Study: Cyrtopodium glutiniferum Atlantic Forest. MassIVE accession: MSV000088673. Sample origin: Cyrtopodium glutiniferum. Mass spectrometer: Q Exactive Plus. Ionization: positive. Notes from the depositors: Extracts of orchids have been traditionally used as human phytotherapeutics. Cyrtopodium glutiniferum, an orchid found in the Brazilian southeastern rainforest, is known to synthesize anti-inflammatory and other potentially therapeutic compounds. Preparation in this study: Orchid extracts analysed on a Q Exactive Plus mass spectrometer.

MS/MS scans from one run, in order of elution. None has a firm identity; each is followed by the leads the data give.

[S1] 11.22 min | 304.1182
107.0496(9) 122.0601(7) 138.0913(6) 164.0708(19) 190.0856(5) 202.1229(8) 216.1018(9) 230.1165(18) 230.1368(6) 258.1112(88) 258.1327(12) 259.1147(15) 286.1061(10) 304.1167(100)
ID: Fragments with one fitting formula: 122.0601 C7H8NO+, 107.0496 C7H7O+.

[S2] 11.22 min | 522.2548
95.0861(51)[C7H11+] 101.0602(31)[C5H9O2+] 111.0442(16)[C6H7O2+] 119.0859(19)[C9H11+] 129.0550(20)[C6H9O3+] 137.0599(14)[C8H9O2+] 147.0653(15)[C6H11O4+] 175.1485(27)[C13H19+] 203.1433(25)[C14H19O+] 221.1539(23)[C14H21O2+] 239.1644(64)[C14H23O3+] 240.1676(13) 257.1752(100)[C14H25O4+] 258.1784(17)
ID: C23H40NO12+; most likely C23H36O12 as [M+NH4]+. No structure assigned.

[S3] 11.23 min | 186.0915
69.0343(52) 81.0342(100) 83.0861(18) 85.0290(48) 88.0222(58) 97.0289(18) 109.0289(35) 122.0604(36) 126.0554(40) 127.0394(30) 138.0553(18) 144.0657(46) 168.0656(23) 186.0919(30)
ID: Tentative composition C12H12NO+. Much of the strong signal is not assigned to this ion.

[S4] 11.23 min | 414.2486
60.0452(46)[C2H6NO+] 86.0970(100)[C5H12N+] 89.0602(21)[C4H9O2+] 106.0503(80)[C3H8NO3+] 107.0495(41)[C7H7O+] 109.0291(27)[C6H5O2+] 137.0600(77)[C8H9O2+] 167.0707(34)[C9H11O3+] 181.0495(29)[C9H9O4+] 279.1705(39) 291.1958(38)[C18H27O3+ (loss of C3H9NO4)] 378.2271(45) 396.2373(35) 414.2474(31)[precursor]
ID: Tentative composition C21H36NO7+.

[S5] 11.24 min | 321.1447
70.0659(80)[C4H8N+] 81.0701(14)[C6H9+] 91.0548(24)[C7H7+] 107.0495(19)[C7H7O+] 116.0709(43)[C5H10NO2+] 136.0761(33)[C8H10NO+ (loss of C8H11NO4)] 150.0910(17)[C9H12NO+ (loss of C7H9NO4)] 230.1172(17) 257.1286(26)[C15H17N2O2+ (loss of CH2O2 + H2O)] 258.1116(17) 276.1243(38)[C15H18NO4+ (loss of CH3NO)] 303.1331(18) 304.1167(23) 304.1909(100)
ID: Tentative composition C16H21N2O5+.

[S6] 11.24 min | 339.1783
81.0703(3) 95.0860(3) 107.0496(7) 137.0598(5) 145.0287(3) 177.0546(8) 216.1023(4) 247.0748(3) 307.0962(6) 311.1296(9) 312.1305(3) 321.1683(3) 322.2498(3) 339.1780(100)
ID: Losses from the precursor: H2O to 321.1683. Fragments with one fitting formula: 107.0496 C7H7O+, 95.0860 C7H11+, 81.0703 C6H9+.

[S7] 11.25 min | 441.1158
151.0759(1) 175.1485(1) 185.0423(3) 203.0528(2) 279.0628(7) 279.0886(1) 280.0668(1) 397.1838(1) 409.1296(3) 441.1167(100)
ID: C21H22NaO9+; most likely C21H22O9 as [M+Na]+. No structure assigned.

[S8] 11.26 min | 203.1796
81.0706(12)[C6H9+ (loss of C9H14)] 84.0450(10) 85.0290(10) 95.0862(26)[C7H11+ (loss of C8H12)] 105.0705(23)[C8H9+ (loss of C7H14)] 109.1017(14)[C8H13+ (loss of C7H10)] 119.0859(19)[C9H11+ (loss of C6H12)] 126.0553(10) 133.1015(22)[C10H13+ (loss of C5H10)] 144.0811(81) 145.0846(14) 147.1171(59)[C11H15+ (loss of C4H8)] 161.1330(10)[C12H17+ (loss of C3H6)] 203.1798(100)[precursor]
ID: The ion is C15H23+.

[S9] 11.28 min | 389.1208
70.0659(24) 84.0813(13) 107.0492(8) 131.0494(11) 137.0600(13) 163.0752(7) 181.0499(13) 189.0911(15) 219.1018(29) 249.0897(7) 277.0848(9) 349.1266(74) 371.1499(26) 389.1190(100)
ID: Fragments with one fitting formula: 131.0494 C9H7O+, 107.0492 C7H7O+, 84.0813 C5H10N+, 70.0659 C4H8N+. Often a marker: 84.0813 (lysine or pipecolate immonium), 70.0659 (proline immonium); isomers are possible.

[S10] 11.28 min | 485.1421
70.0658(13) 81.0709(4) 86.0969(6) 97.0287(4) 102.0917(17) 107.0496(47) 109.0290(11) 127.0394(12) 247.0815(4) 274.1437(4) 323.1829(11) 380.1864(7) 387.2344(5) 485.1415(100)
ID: Fragments with one fitting formula: 127.0394 C6H7O3+, 109.0290 C6H5O2+, 107.0496 C7H7O+, 102.0917 C5H12NO+, 97.0287 C5H5O2+, 86.0969 C5H12N+, 70.0658 C4H8N+. Often a marker: 70.0658 (proline immonium); isomers are possible.

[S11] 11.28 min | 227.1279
69.0706(18)[C5H9+ (loss of C7H10O4)] 79.0549(17)[C6H7+ (loss of C6H12O4)] 93.0705(21)[C7H9+ (loss of C5H10O4)] 95.0861(27)[C7H11+ (loss of C5H8O4)] 99.0447(18)[C5H7O2+ (loss of C7H12O2)] 100.1127(66) 105.0705(19)[C8H9+ (loss of C4H10O4)] 107.0861(34)[C8H11+ (loss of C4H8O4)] 121.0652(60)[C8H9O+ (loss of C4H10O3)] 121.1016(24)[C9H13+ (loss of C3H6O4)] 133.0651(20)[C9H9O+ (loss of C3H10O3)] 163.1120(23)[C11H15O+ (loss of CH2O2 + H2O)] 169.0862(100)[C9H13O3+ (loss of C3H6O)] 200.1074(47)
ID: C12H19O4+; most likely C12H18O4 as [M+H]+. No structure assigned.

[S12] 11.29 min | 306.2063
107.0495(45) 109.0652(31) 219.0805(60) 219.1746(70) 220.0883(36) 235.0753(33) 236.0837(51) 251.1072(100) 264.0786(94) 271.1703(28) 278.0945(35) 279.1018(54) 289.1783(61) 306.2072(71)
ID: The ion is C18H28NO3+.

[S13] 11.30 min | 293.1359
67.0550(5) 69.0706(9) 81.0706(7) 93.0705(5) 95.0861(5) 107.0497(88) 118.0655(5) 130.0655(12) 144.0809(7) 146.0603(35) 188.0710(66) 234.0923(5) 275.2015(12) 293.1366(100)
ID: Tentative composition C14H22NaO5+. This scan alone may not settle the call.

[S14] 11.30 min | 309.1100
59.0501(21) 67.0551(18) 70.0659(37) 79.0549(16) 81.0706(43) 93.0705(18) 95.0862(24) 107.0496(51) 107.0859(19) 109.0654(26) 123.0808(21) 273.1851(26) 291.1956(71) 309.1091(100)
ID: Fragments with one fitting formula: 123.0808 C8H11O+, 109.0654 C7H9O+, 107.0859 C8H11+, 107.0496 C7H7O+, 95.0862 C7H11+, 93.0705 C7H9+, 81.0706 C6H9+, 79.0549 C6H7+, 70.0659 C4H8N+. Often a marker: 70.0659 (proline immonium); isomers are possible.

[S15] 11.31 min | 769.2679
107.0496(4)[C7H7O+] 153.0550(5)[C8H9O3+] 161.0604(4)[C10H9O2+] 167.0707(13)[C9H11O3+] 175.0760(4)[C11H11O2+] 179.0704(2)[C10H11O3+] 187.0764(4)[C12H11O2+] 199.0763(2)[C13H11O2+] 219.1024(3)[C13H15O3+] 339.1255(3) 362.1115(5) 392.1241(3)[C21H21NaO6+•] 401.1234(4)[C19H22NaO8+] 769.2689(100)[precursor]
ID: C37H46NaO16+; most likely C37H46O16 as [M+Na]+. No structure assigned. Another ion of the same compound would help confirm this.

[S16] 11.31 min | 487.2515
70.0657(2) 73.0292(10)[C3H5O2+] 86.0971(2) 89.0603(2)[C4H9O2+] 107.0496(3)[C7H7O+] 133.0862(2)[C6H13O3+] 137.0603(3)[C8H9O2+] 203.0529(4)[C6H12NaO6+] 263.1989(2)[C15H28NaO2+] 279.1948(2)[C15H28NaO3+] 307.1889(4)[C16H28NaO4+ (loss of C6H12O6)] 325.1991(27)[C16H30NaO5+ (loss of C6H10O5)] 326.2026(5) 487.2523(100)[precursor]
ID: C22H40NaO10+; most likely C22H40O10 as [M+Na]+. No structure assigned.

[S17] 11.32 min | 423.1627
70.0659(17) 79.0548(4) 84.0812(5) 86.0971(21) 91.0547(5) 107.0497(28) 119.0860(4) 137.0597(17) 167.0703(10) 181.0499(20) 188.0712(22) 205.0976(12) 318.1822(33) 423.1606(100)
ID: Fragments with one fitting formula: 119.0860 C9H11+, 107.0497 C7H7O+, 91.0547 C7H7+, 86.0971 C5H12N+, 84.0812 C5H10N+, 79.0548 C6H7+, 70.0659 C4H8N+. Often a marker: 91.0547 (benzyl or tropylium), 86.0971 (leucine or isoleucine immonium), 70.0659 (proline immonium); isomers are possible.

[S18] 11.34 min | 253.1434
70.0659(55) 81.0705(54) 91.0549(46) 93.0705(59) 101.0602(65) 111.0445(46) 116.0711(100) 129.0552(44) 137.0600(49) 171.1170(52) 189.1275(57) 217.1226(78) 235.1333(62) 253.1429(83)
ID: Losses from the precursor: H2O to 235.1333, 2 H2O to 217.1226, CH2O2 + H2O to 189.1275. Fragments with one fitting formula: 129.0552 C6H9O3+, 116.0711 C5H10NO2+, 111.0445 C6H7O2+, 101.0602 C5H9O2+, 93.0705 C7H9+, 91.0549 C7H7+, 81.0705 C6H9+, 70.0659 C4H8N+. Often a marker: 91.0549 (benzyl or tropylium), 70.0659 (proline immonium); isomers are possible.

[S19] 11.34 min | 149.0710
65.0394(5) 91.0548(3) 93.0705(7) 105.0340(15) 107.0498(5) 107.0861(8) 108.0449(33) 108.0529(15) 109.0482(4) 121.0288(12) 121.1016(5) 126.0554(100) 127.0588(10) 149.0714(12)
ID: Tentative composition C8H9N2O+. Much of the strong signal is not assigned to this ion.

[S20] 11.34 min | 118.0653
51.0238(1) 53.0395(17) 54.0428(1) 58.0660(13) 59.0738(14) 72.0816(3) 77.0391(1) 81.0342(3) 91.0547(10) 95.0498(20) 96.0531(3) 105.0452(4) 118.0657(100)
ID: The ion is C8H8N+.

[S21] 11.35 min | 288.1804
60.0453(43)[C2H6NO+] 81.0706(22)[C6H9+] 83.0862(8)[C6H11+] 86.0607(28)[C4H8NO+] 88.0400(20)[C3H6NO2+] 95.0862(22)[C7H11+ (loss of C7H15NO5)] 106.0504(100)[C3H8NO3+ (loss of C11H18O2)] 107.0861(9)[C8H11+ (loss of C6H15NO5)] 137.1328(11)[C10H17+ (loss of C4H9NO5)] 147.1170(7)[C11H15+ (loss of C3H11NO5)] 201.1488(24)[C11H21O3+ (loss of C3H5NO2)] 270.1705(28)[C14H24NO4+ (loss of H2O)] 271.1730(10) 288.1805(24)[precursor]
ID: C14H26NO5+; most likely C14H25NO5 as [M+H]+. No structure assigned.

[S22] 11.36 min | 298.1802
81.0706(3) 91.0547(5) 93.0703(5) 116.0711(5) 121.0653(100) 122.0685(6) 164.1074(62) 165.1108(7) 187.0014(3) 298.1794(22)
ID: Formula candidates: C19H24NO2+, score 0.72. The first would be C19H23NO2 as [M+H]+. Assuming C19H24NO2+: fragments: 164.1074 C10H14NO+, 121.0653 C8H9O+, 116.0711 C5H10NO2+, 93.0703 C7H9+, 91.0547 C7H7+.

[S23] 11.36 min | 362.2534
60.0453(28)[C2H6NO+] 105.0704(7)[C8H9+] 107.0497(7)[C7H7O+] 131.0497(8)[C9H7O+] 133.0651(7)[C9H9O+] 137.0601(17)[C8H9O2+] 161.0602(7)[C10H9O2+] 163.0756(41)[C10H11O2+ (loss of C8H25NO4)] 165.0550(72)[C9H9O3+ (loss of C9H27NO3)] 167.0706(100)[C9H11O3+ (loss of C9H25NO3)] 191.0706(9)[C11H11O3+ (loss of C7H25NO3)] 193.0863(48)[C11H13O3+ (loss of C7H23NO3)] 345.1339(8) 362.2548(34)[precursor]
ID: Tentative composition C18H36NO6+. This scan alone may not settle the call.

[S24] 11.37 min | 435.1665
95.0862(8)[C7H11+] 107.0497(18)[C7H7O+] 147.1170(8)[C11H15+] 167.0706(50)[C9H11O3+] 181.0499(100)[C9H9O4+] 181.0845(8) 203.1800(34)[C15H23+] 221.1904(30) 233.0811(39)[C13H13O4+] 263.0923(19)[C14H15O5+ (loss of C8H12O4)] 361.1643(10) 387.1451(10)[C21H23O7+ (loss of CH4O2)] 417.1551(32)[C22H25O8+ (loss of H2O)] 418.1582(8)
ID: C22H27O9+; most likely C22H26O9 as [M+H]+. No structure assigned. This scan alone may not settle the call.
Candidates for C22H26O9 [M+H]+, with the chance of each: Ciwujiatone, COc1cc(C(=O)C2COC(c3cc(OC)c(O)c(OC)c3)C2CO)cc(OC)c1O 0.32; none of these 0.68

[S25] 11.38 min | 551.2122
85.0291(8)[C4H5O2+] 129.0703(9)[C10H9+] 131.0496(7)[C9H7O+] 137.0600(28)[C8H9O2+] 149.0601(12)[C9H9O2+] 157.0651(13)[C11H9O+] 167.0705(65)[C9H11O3+] 177.0549(28)[C10H9O3+] 181.0498(18)[C9H9O4+] 189.0913(15)[C12H13O2+] 217.0862(11)[C13H13O3+] 371.1496(100)[C21H23O6+ (loss of C6H12O6)] 372.1529(25) 551.2133(19)[precursor]
ID: C27H35O12+; most likely C27H34O12 as [M+H]+. No structure assigned.
Candidates for C27H34O12 [M+H]+, with the chance of each: COc1cc(CC2COC(=O)C2Cc2cc(OC)c(O)c(OC)c2)ccc1OC1OC(CO)C(O)C(O)C1O (in silico) 0.06; COc1cc(CC2COC(=O)C2Cc2cc(OC)c(OC3OC(CO)C(O)C(O)C3O)c(OC)c2)ccc1O (in silico) 0.04; none of these 0.90

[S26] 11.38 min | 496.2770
81.0707(43)[C6H9+] 82.0658(7) 84.0812(18) 85.0290(23)[C4H5O2+] 98.0970(49) 127.0395(8)[C6H7O3+] 128.0714(31) 137.1326(43)[C10H17+] 145.0498(9)[C6H9O4+] 332.1359(7) 350.2313(9) 367.2096(14) 411.2000(16) 453.2096(100)
ID: Tentative composition C22H42NO11+. This scan alone may not settle the call.

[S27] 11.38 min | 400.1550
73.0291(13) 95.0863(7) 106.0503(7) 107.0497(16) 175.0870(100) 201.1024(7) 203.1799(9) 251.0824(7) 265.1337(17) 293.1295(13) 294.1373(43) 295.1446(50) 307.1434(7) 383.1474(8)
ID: Fragments with one fitting formula: 107.0497 C7H7O+, 106.0503 C3H8NO3+, 95.0863 C7H11+, 73.0291 C3H5O2+.

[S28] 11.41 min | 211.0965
57.0344(100)[C3H5O+ (loss of C8H10O3)] 67.0549(6)[C5H7+ (loss of C6H8O4)] 69.0705(6)[C5H9+ (loss of C6H6O4)] 81.0706(8)[C6H9+ (loss of C5H6O4)] 91.0548(10)[C7H7+ (loss of C4H8O4)] 93.0704(5)[C7H9+ (loss of C4H6O4)] 95.0862(11)[C7H11+ (loss of C4H4O4)] 98.0606(12) 109.1015(7)[C8H13+ (loss of C3H2O4)] 133.1011(5)[C10H13+ (loss of CH2O4)] 135.1169(5) 149.0600(6)[C9H9O2+ (loss of C2H6O2)] 194.0816(14) 211.0951(17)[precursor]
ID: C11H15O4+; most likely C11H14O4 as [M+H]+. No structure assigned.

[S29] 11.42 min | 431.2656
69.0706(4) 86.0970(100)[C5H12N+] 87.1004(5) 146.0603(5)[C9H8NO+] 159.0919(3) 188.0709(19)[C11H10NO2+] 199.1808(21)[C11H23N2O+] 205.0975(17)[C11H13N2O2+] 211.0968(4) 227.1757(27)[C12H23N2O2+] 228.1790(4) 431.2673(4)[precursor]
ID: C23H35N4O4+; most likely C23H34N4O4 as [M+H]+. No structure assigned. Class: Polypeptides.
Candidates for C23H34N4O4 [M+H]+, with the chance of each: CC(C)CC(N)C(=O)NC(CC(C)C)C(=O)NC(Cc1c[nH]c2ccccc12)C(=O)O 0.17; CCC(C)C(N)C(=O)NC(CC(C)C)C(=O)NC(Cc1c[nH]c2ccccc12)C(=O)O 0.12; CCC(C)C(NC(=O)C(N)CC(C)C)C(=O)NC(Cc1c[nH]c2ccccc12)C(=O)O 0.10; CCC(C)C(N)C(=O)NC(C(=O)NC(Cc1c[nH]c2ccccc12)C(=O)O)C(C)CC 0.08; none of these 0.53
